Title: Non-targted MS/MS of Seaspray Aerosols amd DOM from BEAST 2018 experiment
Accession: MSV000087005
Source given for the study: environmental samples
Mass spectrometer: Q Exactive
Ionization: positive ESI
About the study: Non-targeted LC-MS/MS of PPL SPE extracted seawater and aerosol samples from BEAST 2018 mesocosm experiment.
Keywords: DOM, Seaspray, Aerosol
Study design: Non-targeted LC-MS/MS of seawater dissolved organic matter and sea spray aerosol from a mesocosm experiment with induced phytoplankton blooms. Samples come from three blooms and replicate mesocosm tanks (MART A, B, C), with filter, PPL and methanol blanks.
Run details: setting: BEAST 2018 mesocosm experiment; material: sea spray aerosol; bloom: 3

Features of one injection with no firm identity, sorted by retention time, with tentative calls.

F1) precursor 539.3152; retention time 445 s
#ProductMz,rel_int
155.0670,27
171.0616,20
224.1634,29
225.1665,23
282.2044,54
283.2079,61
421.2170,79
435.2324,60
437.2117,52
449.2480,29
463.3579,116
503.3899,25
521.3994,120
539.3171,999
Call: Tentative composition C27H48NaO9+.

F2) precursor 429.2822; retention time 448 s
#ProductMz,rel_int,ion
89.0591,999,C4H9O2+
93.0693,161,C7H9+
97.1005,271,C7H13+
109.1005,191,C8H13+
121.0639,541,C8H9O+
133.0850,350,C6H13O3+
135.0794,214,C9H11O+
147.0794,235,C10H11O+
161.0951,264,C11H13O+
165.0899,248,C10H13O2+
173.0951,161,C12H13O+
311.1832,283,C17H27O5+
315.1784,161,C16H27O6+
393.2650,185,
Call: C23H41O7+; most likely C23H40O7 as [M+H]+. No structure assigned. (p = 0.72)

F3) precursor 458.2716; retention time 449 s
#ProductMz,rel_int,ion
89.0592,643,C4H9O2+
109.0641,131,C7H9O+
133.0850,302,C6H13O3+
135.0795,171,C9H11O+
153.0900,392,C9H13O2+
161.0950,207,C11H13O+
200.0818,309,C13H12O2+•
201.0896,137,C13H13O2+
223.1313,168,C13H19O3+
229.1209,394,C15H17O2+
273.1468,139,
311.1832,999,C17H27O5+
335.1830,190,
423.2346,333,C23H35O7+
Call: C23H40NO8+; most likely C23H36O8 as [M+NH4]+. No structure assigned. (p = 0.84)

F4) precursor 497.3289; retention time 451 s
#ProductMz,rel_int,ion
103.0747,130,C5H11O2+
117.0902,162,C6H13O2+
131.0695,999,C6H11O3+
175.1321,49,C9H19O3+
Call: Tentative composition C24H49O10+. (p = 0.84)

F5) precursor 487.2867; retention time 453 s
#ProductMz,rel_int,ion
89.0592,588,C4H9O2+
121.0639,400,C8H9O+
129.0901,169,C7H13O2+
133.0850,345,C6H13O3+
147.0430,999,C9H7O2+
155.1056,170,C9H15O2+
165.0535,361,C9H9O3+
165.0899,175,C10H13O2+
231.1365,646,C15H19O2+
275.1623,340,
293.1729,141,C17H25O4+
319.1884,150,
385.1832,386,C19H29O8+
469.2764,514,C25H41O8+
Call: C25H43O9+; most likely C25H42O9 as [M+H]+. No structure assigned. (p = 0.86)

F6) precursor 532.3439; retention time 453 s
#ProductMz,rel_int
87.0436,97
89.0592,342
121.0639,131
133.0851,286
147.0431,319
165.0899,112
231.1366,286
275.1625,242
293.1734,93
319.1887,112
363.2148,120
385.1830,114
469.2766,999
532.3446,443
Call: Low-mass fragments fit 133.0851 C6H13O3+, 121.0639 C8H9O+, 89.0592 C4H9O2+, 87.0436 C4H7O2+. Commonly read as 133.0851 (polyethylene glycol unit), 89.0592 (polyethylene glycol unit), though other structures fit. Formula: undetermined. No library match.

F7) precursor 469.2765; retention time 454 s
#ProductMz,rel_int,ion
89.0592,533,C4H9O2+
93.0693,180,C7H9+
107.0849,160,C8H11+
121.0640,274,C8H9O+
133.0850,289,C6H13O3+
147.0431,999,C9H7O2+
153.0149,287,
155.1056,167,C9H15O2+
159.0644,356,C7H11O4+
165.0536,486,C9H9O3+
231.1366,612,C15H19O2+
275.1618,284,C17H23O3+
311.0718,473,
385.1833,499,C19H29O8+
Call: Tentative composition C25H41O8+. (p = 0.82)

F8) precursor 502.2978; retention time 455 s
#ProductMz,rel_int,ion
84.0552,566,
89.0592,999,C4H9O2+
109.0641,231,C7H9O+
133.0851,619,C6H13O3+
135.0796,284,C9H11O+
153.0900,891,C9H13O2+
161.0950,413,C11H13O+
200.0820,396,C13H12O2+•
223.1312,233,C13H19O3+
229.1210,538,C15H17O2+
291.1575,246,
355.2092,811,C19H31O6+
442.3034,706,
467.2625,724,C25H39O8+
Call: C25H44NO9+; most likely C25H40O9 as [M+NH4]+. No structure assigned. (p = 0.82)
